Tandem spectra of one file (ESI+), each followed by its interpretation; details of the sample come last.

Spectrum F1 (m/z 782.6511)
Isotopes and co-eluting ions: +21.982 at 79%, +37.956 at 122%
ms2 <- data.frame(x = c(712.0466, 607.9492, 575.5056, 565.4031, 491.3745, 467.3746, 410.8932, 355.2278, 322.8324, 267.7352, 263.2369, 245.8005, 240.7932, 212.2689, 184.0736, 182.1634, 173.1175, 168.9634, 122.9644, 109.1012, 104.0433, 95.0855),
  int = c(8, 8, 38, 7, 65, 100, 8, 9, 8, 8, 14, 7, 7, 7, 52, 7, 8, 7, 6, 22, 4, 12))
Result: Small ions: 173.1175 C9H17O3+, 109.1012 C8H13+, 95.0855 C7H11+. Eluted at 410 s. Energy setting: 35.

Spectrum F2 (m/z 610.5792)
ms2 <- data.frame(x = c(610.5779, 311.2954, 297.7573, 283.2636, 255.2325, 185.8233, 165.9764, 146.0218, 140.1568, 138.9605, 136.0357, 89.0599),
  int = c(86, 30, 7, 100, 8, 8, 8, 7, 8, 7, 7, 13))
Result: Fragment formulas: 311.2954 C20H39O2+, 283.2636 C18H35O2+, 255.2325 C16H31O2+. Ion formula probably C38H76NO4+. Eluted at 410 s. Energy setting: 35.
Candidates for C38H76NO4 [M]+, with the chance of each: bis(2-hexadecanoyloxyethyl)-dimethylazanium, CCCCCCCCCCCCCCCC(=O)OCC[N+](C)(C)CCOC(=O)CCCCCCCCCCCCCCC (0.36) | none of these (0.64)

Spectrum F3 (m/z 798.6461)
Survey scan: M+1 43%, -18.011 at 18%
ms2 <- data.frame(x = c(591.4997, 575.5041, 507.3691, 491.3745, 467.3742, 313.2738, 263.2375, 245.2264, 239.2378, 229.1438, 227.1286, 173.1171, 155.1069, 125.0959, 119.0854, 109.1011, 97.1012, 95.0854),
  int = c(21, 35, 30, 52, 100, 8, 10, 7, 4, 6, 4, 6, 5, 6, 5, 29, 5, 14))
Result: Ion formula probably C46H88NO9+. Eluted at 410 s. Energy setting: 35.

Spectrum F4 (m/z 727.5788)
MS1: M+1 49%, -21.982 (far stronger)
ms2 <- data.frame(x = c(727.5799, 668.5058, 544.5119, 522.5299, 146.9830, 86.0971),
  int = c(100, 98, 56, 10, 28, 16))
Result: Neutral losses: C3H9N to 668.5058. Small ions: 86.0971 C5H12N+. Often a marker: 86.0971 (leucine or isoleucine immonium); isomers are possible. Eluted at 411 s. Energy setting: 35.

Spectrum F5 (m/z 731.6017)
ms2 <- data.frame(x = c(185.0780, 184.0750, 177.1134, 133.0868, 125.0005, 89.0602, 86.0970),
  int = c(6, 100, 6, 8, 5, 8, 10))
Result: Small ions: 89.0602 C4H9O2+, 86.0970 C5H12N+. Eluted at 411 s. Energy setting: 35.

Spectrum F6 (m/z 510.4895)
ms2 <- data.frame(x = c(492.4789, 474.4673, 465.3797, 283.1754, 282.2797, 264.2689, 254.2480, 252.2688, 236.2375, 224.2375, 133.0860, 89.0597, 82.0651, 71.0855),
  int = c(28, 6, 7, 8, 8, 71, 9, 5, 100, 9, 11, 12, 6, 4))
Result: Tentatively the lipid Cer 32:1;O2 (C32H63NO3, [M+H]+). The spectrum may be mixed. Eluted at 411 s. Energy setting: 35.

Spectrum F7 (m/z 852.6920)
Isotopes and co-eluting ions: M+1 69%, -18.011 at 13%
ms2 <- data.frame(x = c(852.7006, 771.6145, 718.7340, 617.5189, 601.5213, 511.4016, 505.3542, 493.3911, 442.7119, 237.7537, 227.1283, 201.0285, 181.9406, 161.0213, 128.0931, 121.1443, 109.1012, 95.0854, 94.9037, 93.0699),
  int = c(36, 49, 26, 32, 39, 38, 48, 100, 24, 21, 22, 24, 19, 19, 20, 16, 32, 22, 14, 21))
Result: Small ions: 109.1012 C8H13+, 95.0854 C7H11+, 93.0699 C7H9+. Eluted at 411 s. Energy setting: 35.

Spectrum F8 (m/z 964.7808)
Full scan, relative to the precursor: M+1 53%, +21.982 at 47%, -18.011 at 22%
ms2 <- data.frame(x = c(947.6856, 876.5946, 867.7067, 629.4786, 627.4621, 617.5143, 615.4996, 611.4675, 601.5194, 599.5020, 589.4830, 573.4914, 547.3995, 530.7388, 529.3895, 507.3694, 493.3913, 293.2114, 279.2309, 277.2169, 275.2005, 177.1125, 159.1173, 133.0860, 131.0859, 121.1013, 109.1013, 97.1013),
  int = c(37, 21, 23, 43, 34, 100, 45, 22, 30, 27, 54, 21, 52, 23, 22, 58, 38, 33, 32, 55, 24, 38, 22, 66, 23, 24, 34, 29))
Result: Small ions: 159.1173 C12H15+, 131.0859 C10H11+, 121.1013 C9H13+, 109.1013 C8H13+, 97.1013 C7H13+. Eluted at 411 s. Energy setting: 35.

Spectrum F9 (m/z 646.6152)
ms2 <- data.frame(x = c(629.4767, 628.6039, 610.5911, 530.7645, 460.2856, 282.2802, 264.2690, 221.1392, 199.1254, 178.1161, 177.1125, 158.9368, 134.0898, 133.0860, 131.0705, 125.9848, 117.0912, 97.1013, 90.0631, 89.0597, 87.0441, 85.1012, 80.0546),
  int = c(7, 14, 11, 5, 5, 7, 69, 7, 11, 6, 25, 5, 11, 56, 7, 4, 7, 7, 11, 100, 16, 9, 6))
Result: Small ions: 131.0705 C6H11O3+, 117.0912 C6H13O2+, 97.1013 C7H13+, 89.0597 C4H9O2+, 87.0441 C4H7O2+, 85.1012 C6H13+. Often a marker: 89.0597 (polyethylene glycol unit); isomers are possible. The spectrum may be mixed. Eluted at 412 s. Energy setting: 35.

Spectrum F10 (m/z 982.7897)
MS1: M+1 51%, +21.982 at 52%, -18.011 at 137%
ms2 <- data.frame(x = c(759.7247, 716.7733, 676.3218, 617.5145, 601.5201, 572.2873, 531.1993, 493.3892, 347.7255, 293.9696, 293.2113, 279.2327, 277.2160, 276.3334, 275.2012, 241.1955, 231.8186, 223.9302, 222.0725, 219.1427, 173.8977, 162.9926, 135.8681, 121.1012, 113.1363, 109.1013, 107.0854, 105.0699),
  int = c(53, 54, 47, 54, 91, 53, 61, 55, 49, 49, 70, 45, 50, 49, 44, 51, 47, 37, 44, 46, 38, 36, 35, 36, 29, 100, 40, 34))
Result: Ion formula probably C64H104NO6+. Eluted at 412 s. Energy setting: 35.

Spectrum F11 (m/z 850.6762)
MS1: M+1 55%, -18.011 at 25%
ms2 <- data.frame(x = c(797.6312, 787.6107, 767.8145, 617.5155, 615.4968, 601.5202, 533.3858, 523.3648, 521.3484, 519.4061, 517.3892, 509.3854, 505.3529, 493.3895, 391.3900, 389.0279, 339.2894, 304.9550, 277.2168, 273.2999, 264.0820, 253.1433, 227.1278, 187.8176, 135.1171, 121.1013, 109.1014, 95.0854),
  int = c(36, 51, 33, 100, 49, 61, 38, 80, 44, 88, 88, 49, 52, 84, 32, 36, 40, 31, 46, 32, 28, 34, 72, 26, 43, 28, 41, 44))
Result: Small ions: 135.1171 C10H15+, 121.1013 C9H13+, 109.1014 C8H13+, 95.0854 C7H11+. Eluted at 412 s. Energy setting: 35.

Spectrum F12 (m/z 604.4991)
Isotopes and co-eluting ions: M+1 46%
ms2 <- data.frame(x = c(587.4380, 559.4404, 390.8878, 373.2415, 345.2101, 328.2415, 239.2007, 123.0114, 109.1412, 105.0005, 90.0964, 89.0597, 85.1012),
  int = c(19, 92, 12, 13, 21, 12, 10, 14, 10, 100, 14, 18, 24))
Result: Neutral losses: C2H7N to 559.4404. Ion formula probably C34H70NO5S+. Eluted at 412 s. Energy setting: 35.
Candidates for C34H66O5S [M+NH4]+, with the chance of each: CCCCCCCCCCCCCCOC(=O)CCS(=O)CCC(=O)OCCCCCCCCCCCCCC (in silico) (0.18) | none of these (0.82)

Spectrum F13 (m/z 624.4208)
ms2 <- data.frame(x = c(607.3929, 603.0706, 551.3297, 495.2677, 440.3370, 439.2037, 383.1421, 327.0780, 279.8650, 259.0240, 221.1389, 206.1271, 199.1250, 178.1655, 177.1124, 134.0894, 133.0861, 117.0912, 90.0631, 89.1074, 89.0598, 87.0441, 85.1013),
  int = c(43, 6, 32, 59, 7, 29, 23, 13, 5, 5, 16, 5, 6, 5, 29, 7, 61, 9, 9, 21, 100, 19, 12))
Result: Neutral losses: NH3 to 607.3929. Small ions: 117.0912 C6H13O2+, 89.1074 C4H13N2+, 89.0598 C4H9O2+, 87.0441 C4H7O2+, 85.1013 C6H13+. Often a marker: 89.0598 (polyethylene glycol unit); isomers are possible. The spectrum may be mixed. Eluted at 412 s. Energy setting: 35.

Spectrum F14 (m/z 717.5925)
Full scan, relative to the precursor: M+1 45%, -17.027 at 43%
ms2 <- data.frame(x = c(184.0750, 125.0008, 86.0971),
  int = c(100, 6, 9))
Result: Tentatively the lipid SM 35:1;O2 (C40H82N2O6P, [M]+). Eluted at 413 s. Energy setting: 35.

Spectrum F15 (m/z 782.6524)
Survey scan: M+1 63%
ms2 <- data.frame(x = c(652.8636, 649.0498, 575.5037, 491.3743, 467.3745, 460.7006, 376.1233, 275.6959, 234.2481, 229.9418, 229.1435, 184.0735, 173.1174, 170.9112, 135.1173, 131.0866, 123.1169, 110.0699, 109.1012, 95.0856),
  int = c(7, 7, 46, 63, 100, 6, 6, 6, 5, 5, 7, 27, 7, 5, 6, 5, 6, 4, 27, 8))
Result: Ion formula probably C46H88NO8+. Eluted at 413 s. Energy setting: 35.

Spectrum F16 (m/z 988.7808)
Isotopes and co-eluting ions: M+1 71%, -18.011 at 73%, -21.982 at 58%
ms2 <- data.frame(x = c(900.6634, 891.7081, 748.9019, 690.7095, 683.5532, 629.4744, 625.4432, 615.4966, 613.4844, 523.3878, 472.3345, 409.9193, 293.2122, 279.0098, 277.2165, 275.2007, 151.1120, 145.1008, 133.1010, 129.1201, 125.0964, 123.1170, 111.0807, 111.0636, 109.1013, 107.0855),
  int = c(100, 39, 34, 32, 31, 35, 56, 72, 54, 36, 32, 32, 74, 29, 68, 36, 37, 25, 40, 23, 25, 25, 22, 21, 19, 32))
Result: Small ions: 151.1120 C10H15O+, 145.1008 C11H13+, 125.0964 C8H13O+, 123.1170 C9H15+, 111.0807 C7H11O+, 109.1013 C8H13+, 107.0855 C8H11+. Eluted at 413 s. Energy setting: 35.

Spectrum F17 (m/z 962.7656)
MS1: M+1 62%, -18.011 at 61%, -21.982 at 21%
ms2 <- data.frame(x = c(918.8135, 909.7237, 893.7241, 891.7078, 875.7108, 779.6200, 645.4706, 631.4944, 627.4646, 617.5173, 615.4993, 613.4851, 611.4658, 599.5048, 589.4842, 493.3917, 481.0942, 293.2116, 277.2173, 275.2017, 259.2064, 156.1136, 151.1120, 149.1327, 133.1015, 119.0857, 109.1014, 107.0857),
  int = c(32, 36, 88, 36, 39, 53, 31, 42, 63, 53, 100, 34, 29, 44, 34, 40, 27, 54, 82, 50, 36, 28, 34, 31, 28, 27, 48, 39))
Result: Small ions: 151.1120 C10H15O+, 149.1327 C11H17+, 119.0857 C9H11+, 109.1014 C8H13+, 107.0857 C8H11+. Eluted at 413 s. Energy setting: 35.

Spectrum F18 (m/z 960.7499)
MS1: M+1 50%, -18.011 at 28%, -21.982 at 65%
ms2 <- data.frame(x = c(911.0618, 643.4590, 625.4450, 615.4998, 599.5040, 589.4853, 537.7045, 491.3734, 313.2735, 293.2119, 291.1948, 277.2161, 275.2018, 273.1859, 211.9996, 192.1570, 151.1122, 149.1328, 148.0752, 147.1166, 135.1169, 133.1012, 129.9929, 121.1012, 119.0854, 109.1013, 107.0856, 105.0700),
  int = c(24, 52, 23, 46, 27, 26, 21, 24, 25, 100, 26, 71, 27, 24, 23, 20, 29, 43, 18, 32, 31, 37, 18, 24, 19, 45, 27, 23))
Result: Small ions: 151.1122 C10H15O+, 149.1328 C11H17+, 147.1166 C11H15+, 135.1169 C10H15+, 121.1012 C9H13+, 109.1013 C8H13+, 107.0856 C8H11+, 105.0700 C8H9+. Eluted at 413 s. Energy setting: 35.

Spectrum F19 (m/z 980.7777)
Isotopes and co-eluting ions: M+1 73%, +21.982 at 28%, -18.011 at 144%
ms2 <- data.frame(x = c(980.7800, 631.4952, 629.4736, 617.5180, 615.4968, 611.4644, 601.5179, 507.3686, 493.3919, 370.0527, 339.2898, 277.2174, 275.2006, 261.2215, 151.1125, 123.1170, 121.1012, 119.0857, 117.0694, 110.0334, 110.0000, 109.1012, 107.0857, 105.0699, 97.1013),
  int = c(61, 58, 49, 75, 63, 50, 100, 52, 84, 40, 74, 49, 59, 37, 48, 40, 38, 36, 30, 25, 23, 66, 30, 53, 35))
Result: Small ions: 123.1170 C9H15+, 121.1012 C9H13+, 119.0857 C9H11+, 117.0694 C9H9+, 109.1012 C8H13+, 107.0857 C8H11+, 105.0699 C8H9+, 97.1013 C7H13+. Eluted at 414 s. Energy setting: 35.

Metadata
Organism or sample type: Homo sapiens
Acquired on: Obitrap ID-X Tribrid
Study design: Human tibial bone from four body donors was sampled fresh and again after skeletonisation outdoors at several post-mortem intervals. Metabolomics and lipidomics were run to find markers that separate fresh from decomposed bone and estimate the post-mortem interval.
Decomposition stage: Fresh
Clinical group: deceased body donor
Material: tibial bone
Time: 2-10 days (fresh, pre-placement)
Method: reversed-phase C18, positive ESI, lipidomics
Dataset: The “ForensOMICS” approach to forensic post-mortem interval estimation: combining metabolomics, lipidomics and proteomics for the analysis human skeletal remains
